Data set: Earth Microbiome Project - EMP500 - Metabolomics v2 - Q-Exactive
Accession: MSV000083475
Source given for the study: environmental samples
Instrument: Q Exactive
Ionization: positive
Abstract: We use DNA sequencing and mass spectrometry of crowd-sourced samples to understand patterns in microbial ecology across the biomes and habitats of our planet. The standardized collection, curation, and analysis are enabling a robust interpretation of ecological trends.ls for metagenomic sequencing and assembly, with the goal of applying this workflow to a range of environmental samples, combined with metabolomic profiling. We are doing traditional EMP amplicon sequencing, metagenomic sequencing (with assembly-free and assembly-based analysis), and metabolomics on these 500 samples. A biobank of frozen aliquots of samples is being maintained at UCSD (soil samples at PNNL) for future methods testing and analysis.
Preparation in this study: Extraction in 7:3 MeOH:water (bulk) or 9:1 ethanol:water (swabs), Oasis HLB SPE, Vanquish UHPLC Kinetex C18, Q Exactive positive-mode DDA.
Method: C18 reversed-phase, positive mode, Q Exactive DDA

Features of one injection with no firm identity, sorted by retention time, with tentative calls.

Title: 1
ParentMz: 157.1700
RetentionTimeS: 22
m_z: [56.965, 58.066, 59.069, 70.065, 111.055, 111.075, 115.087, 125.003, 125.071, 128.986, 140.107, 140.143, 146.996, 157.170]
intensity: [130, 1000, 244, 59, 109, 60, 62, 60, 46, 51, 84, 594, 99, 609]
ion: [null, "C3H8N+ loss of C6H13N", null, "C4H8N+ loss of C5H13N", null, null, null, null, null, null, null, "C9H18N+ loss of NH3", null, "precursor"]
Annotation: Tentative composition C9H21N2+. This spectrum alone may not be enough to confirm it. Confidence 0.84.
Structure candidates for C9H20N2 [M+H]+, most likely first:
  38% 4-Amino-2,2,6,6-tetramethylpyridine, CC1(C)CC(N)CC(C)(C)N1
  62% not listed

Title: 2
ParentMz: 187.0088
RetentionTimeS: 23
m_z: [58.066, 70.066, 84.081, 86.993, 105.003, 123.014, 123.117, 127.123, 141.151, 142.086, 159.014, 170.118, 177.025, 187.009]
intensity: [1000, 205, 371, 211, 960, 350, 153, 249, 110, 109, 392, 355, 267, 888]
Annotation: Mass differences fit CO to 159.014.

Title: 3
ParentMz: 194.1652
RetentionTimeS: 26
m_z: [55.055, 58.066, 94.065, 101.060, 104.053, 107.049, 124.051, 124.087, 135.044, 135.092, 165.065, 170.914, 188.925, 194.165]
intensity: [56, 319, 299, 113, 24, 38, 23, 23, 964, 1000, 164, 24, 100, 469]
ion: ["C4H7+", "C3H8N+", "C6H8N+", null, null, null, null, null, null, "C8H11N2+ loss of C3H9N", null, null, null, "precursor"]
Annotation: Tentative composition C11H20N3+. Confidence 0.66.

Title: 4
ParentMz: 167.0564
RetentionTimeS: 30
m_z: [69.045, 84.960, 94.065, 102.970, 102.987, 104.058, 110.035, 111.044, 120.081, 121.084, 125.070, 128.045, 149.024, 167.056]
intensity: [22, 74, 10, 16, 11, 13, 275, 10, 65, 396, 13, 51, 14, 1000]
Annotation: Ion formula C6H7N4O2+; adduct and structure open.

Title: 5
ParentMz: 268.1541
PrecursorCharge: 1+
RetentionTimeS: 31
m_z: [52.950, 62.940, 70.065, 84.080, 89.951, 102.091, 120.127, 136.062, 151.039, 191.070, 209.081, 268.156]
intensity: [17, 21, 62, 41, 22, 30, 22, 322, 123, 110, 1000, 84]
ion: [null, null, "C4H8N+", "C5H10N+", null, null, null, null, "C8H7O3+", "C11H11O3+ loss of C3H11NO", "C11H13O4+ loss of C3H9N", "precursor"]
Annotation: Tentative composition C14H22NO4+. Confidence 0.68.

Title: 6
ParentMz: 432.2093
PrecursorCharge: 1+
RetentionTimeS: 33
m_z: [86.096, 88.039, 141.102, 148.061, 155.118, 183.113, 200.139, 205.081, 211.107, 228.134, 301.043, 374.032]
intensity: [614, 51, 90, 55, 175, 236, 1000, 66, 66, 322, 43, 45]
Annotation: Small ions: 155.118 C8H15N2O+, 141.102 C7H13N2O+, 88.039 C3H6NO2+, 86.096 C5H12N+. Often a marker: 86.096 (leucine or isoleucine immonium); isomers are possible.

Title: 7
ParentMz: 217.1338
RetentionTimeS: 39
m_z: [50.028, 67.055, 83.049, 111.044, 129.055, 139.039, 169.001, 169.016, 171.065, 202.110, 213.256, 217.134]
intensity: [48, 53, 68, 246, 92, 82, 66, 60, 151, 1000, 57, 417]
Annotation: Ranked ion formulas (unconfirmed): C13H17N2O+ 0.64. If right, neutral C13H16N2O, [M+H]+. If C13H17N2O+: fragments: 83.049 C5H7O+, 67.055 C5H7+.

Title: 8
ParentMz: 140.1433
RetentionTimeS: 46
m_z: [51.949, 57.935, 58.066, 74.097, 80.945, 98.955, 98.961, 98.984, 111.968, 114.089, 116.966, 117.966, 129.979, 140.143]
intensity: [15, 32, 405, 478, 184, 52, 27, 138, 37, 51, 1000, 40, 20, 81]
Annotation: Ion formula C9H18N+; adduct and structure open.

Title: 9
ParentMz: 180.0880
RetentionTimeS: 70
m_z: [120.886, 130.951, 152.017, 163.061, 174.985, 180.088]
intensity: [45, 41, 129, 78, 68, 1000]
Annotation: Tentative composition C7H10N5O+.

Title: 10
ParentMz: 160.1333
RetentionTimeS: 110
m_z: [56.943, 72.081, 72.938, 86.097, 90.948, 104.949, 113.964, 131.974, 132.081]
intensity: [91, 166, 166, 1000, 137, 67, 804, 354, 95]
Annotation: Ion formula C8H18NO2+; adduct and structure open.

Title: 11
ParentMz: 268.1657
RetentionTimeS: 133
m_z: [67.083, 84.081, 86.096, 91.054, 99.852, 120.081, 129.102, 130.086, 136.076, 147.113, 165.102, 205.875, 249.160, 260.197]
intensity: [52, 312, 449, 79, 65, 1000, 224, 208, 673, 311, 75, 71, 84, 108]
ion: [null, "C5H10N+", "C5H12N+", "C7H7+", null, "C8H10N+", "C6H13N2O+", "C6H12NO2+", "C8H10NO+", "C6H15N2O2+", "C9H13N2O+", null, null, null]
Annotation: Tentative composition C13H22N3O3+. A better scan would help confirm this. Confidence 0.80.

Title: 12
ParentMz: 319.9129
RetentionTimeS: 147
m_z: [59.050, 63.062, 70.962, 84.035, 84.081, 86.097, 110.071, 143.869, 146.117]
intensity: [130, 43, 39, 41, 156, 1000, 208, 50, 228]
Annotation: Small ions: 110.071 C5H8N3+, 86.097 C5H12N+, 84.081 C5H10N+, 59.050 C3H7O+. Often a marker: 110.071 (histidine immonium), 86.097 (leucine or isoleucine immonium), 84.081 (lysine or pipecolate immonium); isomers are possible.

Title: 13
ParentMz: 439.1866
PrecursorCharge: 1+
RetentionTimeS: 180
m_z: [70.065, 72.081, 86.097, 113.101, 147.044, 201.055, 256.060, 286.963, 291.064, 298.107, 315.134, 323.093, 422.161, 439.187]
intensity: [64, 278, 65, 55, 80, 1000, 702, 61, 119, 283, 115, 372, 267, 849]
ion: ["C4H8N+", "C4H10N+", "C5H12N+", null, "C9H7O2+", "C12H9O3+", "C14H10NO4+", null, null, "C17H16NO4+", "C17H19N2O4+", null, null, "precursor"]
Annotation: Ion C24H27N2O6+, likely [M+H]+ of C24H26N2O6; structure open. Confidence 0.85.

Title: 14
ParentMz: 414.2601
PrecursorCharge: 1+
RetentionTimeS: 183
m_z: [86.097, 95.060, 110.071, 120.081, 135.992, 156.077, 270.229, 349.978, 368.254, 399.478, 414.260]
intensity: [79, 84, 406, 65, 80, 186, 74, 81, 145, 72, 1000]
ion: ["C5H12N+", "C5H7N2+", "C5H8N3+", "C8H10N+", null, "C6H10N3O2+", null, null, "C19H34N3O4+ loss of CH2O2", null, "precursor"]
Annotation: Tentative composition C20H36N3O6+. Confidence 0.72.

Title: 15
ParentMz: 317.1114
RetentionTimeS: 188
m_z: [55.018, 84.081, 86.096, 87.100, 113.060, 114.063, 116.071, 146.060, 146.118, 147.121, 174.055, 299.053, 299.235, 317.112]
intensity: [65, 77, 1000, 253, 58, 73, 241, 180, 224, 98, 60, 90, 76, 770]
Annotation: Small ions: 146.118 C7H16NO2+, 116.071 C5H10NO2+, 113.060 C6H9O2+, 86.096 C5H12N+, 84.081 C5H10N+, 55.018 C3H3O+. Often a marker: 86.096 (leucine or isoleucine immonium); isomers are possible.

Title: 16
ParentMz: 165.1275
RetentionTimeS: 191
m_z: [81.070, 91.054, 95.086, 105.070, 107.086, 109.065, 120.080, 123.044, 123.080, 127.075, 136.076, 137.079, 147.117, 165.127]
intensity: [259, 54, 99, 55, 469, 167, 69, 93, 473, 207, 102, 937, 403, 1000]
ion: ["C6H9+ loss of C5H8O", "C7H7+ loss of C4H10O", "C7H11+ loss of C4H6O", "C8H9+ loss of C3H8O", "C8H11+ loss of C3H6O", "C7H9O+ loss of C4H8", null, null, "C8H11O+ loss of C3H6", null, null, null, "C11H15+ loss of H2O", "precursor"]
Annotation: Ion formula C11H17O+; adduct and structure open. Confidence 1.00.

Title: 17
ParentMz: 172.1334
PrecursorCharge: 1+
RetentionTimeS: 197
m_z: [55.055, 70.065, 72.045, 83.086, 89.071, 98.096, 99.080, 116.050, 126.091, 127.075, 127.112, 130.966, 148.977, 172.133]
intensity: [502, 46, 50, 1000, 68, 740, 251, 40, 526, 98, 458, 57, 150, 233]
ion: ["C4H7+", "C4H8N+", "C3H6NO+", "C6H11+ loss of C3H7NO2", null, "C6H12N+ loss of C3H6O2", "C6H11O+ loss of C3H7NO", null, "C7H12NO+ loss of C2H6O", "C7H11O2+ loss of C2H7N", "C8H15O+ loss of CH3NO", null, null, "precursor"]
Annotation: Ion C9H18NO2+, likely [M+H]+ of C9H17NO2; structure open. Confidence 0.78.

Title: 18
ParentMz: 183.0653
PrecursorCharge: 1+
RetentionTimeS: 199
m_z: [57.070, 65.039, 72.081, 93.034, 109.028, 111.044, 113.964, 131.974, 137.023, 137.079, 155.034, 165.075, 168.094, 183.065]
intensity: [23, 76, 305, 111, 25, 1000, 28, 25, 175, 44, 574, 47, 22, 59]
ion: [null, "C5H5+", null, "C6H5O+ loss of C3H6O3", null, "C6H7O2+ loss of C3H4O2", null, null, "C7H5O3+ loss of C2H6O", null, "C7H7O4+ loss of C2H4", null, null, "precursor"]
Annotation: Tentatively Ethyl 3,4-dihydroxybenzoate, CCOC(=O)c1ccc(O)c(O)c1 (C9H10O4, [M+H]+). Confidence 0.50.
Structure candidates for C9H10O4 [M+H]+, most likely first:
  50% Ethyl 3,4-dihydroxybenzoate, CCOC(=O)c1ccc(O)c(O)c1
  50% not listed

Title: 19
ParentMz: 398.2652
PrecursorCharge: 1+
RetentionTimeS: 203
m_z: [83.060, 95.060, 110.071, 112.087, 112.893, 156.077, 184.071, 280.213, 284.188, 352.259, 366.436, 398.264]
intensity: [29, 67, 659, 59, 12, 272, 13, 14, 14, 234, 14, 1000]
ion: ["C4H7N2+", "C5H7N2+", "C5H8N3+", "C5H10N3+", null, "C6H10N3O2+", null, null, null, "C19H34N3O3+ loss of CH2O2", null, "precursor"]
Annotation: Ion C20H36N3O5+, likely [M+H]+ of C20H35N3O5; structure open. Likely class: Carboxylic acids and derivatives. Confidence 0.70.

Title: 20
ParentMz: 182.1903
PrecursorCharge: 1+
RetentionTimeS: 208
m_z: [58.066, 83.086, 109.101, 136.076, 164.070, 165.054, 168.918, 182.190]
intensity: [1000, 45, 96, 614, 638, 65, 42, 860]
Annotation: [M+H]+ of C12H23N; a weak lead is Dicyclohexylamine, C1CCC(NC2CCCCC2)CC1 or something close to it.

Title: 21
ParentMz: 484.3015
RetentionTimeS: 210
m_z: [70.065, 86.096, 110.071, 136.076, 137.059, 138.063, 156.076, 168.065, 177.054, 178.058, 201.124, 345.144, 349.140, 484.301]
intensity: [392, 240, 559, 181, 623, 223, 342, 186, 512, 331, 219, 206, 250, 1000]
ion: ["C4H8N+", "C5H12N+", "C5H8N3+", "C8H10NO+", "C8H9O2+", null, "C6H10N3O2+", "C8H10NO3+", "C10H9O3+", null, "C9H17N2O3+", null, null, "precursor"]
Annotation: Ion C24H42N3O7+, likely [M+H]+ of C24H41N3O7; structure open. Likely class: Carboxylic acids and derivatives. A better scan would help confirm this. Confidence 0.75.

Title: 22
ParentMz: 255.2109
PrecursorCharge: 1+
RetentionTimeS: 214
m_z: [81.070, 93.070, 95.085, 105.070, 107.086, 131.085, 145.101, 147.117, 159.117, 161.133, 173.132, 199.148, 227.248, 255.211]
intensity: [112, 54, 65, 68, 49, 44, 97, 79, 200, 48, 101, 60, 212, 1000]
ion: ["C6H9+", "C7H9+", "C7H11+", "C8H9+", "C8H11+", "C10H11+", "C11H13+", "C11H15+", "C12H15+ loss of C7H12", "C12H17+ loss of C7H10", "C13H17+ loss of C6H10", "C15H19+ loss of C4H8", null, "precursor"]
Annotation: Ion formula C19H27+; adduct and structure open. Confidence 1.00.

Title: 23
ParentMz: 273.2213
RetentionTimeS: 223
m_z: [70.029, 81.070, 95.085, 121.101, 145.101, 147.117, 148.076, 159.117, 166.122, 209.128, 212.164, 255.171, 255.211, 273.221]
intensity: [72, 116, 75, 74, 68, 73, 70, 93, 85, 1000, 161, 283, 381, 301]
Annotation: Ion formula C19H29O+; adduct and structure open. Much of the strong signal is not assigned to this ion.

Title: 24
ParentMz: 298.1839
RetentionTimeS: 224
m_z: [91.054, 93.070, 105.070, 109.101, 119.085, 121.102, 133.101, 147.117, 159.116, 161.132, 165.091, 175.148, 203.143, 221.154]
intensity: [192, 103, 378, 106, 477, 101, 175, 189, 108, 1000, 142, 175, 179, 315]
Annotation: Ranked ion formulas (unconfirmed): C16H28NO2S+ 0.62. If right, neutral C16H27NO2S, [M+H]+. If C16H28NO2S+: assigned ions: 221.154 C14H21O2+, 203.143 C14H19O+, 175.148 C13H19+, 165.091 C10H13O2+, 161.132 C12H17+, 159.116 C12H15+, 147.117 C11H15+, 133.101 C10H13+, 121.102 C9H13+, 119.085 C9H11+, 109.101 C8H13+, 105.070 C8H9+, 93.070 C7H9+, 91.054 C7H7+.

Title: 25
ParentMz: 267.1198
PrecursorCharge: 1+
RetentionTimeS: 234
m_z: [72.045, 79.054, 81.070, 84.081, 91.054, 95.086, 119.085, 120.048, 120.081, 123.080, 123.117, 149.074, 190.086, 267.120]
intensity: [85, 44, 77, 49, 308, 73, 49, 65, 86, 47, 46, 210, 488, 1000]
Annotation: Small ions: 123.117 C9H15+, 123.080 C8H11O+, 120.081 C8H10N+, 95.086 C7H11+, 91.054 C7H7+, 84.081 C5H10N+, 81.070 C6H9+, 79.054 C6H7+, 72.045 C3H6NO+. Often a marker: 120.081 (phenylalanine immonium), 91.054 (benzyl or tropylium); isomers are possible.

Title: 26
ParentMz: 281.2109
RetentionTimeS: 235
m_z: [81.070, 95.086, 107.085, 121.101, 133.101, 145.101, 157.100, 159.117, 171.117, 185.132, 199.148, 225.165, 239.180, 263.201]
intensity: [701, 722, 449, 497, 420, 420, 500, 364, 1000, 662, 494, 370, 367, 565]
ion: ["C6H9+", "C7H11+", "C8H11+", "C9H13+", "C10H13+", "C11H13+", null, null, null, "C14H17+ loss of C3H12O3", "C15H19+ loss of C2H10O3", null, null, "C17H27O2+ loss of H2O"]
Annotation: Ion formula C17H29O3+; adduct and structure open. Confidence 0.95.

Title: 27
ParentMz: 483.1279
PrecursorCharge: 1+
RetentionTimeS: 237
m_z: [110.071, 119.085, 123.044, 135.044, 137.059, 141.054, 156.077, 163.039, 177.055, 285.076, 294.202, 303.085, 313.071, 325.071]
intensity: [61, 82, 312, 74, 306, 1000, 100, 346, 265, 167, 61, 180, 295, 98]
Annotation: Small ions: 156.077 C6H10N3O2+, 141.054 C7H9O3+, 123.044 C7H7O2+, 119.085 C9H11+, 110.071 C5H8N3+.

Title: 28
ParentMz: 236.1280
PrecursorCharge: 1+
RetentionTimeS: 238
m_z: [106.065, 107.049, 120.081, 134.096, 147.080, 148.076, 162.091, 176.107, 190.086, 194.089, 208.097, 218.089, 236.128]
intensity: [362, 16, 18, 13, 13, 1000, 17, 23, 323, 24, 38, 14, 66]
ion: ["C7H8N+", null, null, null, null, "C9H10NO+ (*Cc1ccc(NC(C)=O)cc1)", null, null, "C11H12NO2+ loss of C2H6O", null, null, null, "precursor"]
Annotation: Likely ethyl 3-(4-acetamidophenyl)propanoate, CCOC(=O)CCc1ccc(NC(C)=O)cc1 (C13H17NO3, [M+H]+). Likely class: Benzene and substituted derivatives. Confidence 0.74.
Structure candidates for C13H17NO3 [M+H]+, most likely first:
  74% ethyl 3-(4-acetamidophenyl)propanoate, CCOC(=O)CCc1ccc(NC(C)=O)cc1
  26% not listed

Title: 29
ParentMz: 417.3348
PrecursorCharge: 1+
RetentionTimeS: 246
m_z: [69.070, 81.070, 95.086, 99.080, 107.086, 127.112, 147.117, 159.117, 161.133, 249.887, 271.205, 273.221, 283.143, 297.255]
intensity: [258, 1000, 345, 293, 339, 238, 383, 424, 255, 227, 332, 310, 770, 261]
ion: ["C5H9+", "C6H9+", "C7H11+", "C6H11O+", "C8H11+", "C8H15O+", "C11H15+", "C12H15+", "C12H17+", null, "C19H27O+", "C19H29O+", null, null]
Annotation: Tentative composition C27H45O3+. A better scan would help confirm this. Confidence 0.77.
